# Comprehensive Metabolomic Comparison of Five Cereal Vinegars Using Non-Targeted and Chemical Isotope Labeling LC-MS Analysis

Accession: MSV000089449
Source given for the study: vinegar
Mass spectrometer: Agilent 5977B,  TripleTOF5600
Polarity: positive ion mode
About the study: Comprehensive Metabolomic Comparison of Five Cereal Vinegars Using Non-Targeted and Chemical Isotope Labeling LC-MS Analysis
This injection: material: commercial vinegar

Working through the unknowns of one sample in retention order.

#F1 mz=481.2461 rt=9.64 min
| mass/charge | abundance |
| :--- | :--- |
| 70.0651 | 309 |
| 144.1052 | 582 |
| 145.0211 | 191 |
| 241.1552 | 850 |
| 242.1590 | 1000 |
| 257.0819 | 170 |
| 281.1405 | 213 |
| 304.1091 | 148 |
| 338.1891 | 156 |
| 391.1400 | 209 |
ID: Best ion formula, uncertain: C22H34N5O7+. The selected precursor is its M+1 isotope peak.

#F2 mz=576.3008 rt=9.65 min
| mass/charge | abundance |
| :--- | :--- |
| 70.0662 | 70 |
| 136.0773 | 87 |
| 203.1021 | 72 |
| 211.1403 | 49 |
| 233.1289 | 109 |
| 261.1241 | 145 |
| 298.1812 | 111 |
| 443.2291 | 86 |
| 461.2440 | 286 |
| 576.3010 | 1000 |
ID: Likely formula C28H41N5O8 ([M+H]+, ion C28H42N5O8+). Class: Polypeptides. Estimated probability 0.90.
Peak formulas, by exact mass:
  576.3010: C28H42N5O8+ precursor
  443.2291: C23H31N4O5+
  298.1812: C19H24NO2+
  261.1241: C14H17N2O3+
  233.1289: C13H17N2O2+
  211.1403: C6H19N4O4+
  203.1021: C8H15N2O4+
  70.0662: C4H8N+

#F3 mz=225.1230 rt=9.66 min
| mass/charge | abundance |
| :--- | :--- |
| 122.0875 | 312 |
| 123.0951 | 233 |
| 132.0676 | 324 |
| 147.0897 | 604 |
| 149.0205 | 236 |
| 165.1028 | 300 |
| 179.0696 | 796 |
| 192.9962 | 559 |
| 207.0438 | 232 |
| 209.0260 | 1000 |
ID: Best ion formula, uncertain: C11H17N2O3+. Some main peaks are unassigned, so the spectrum may be mixed.
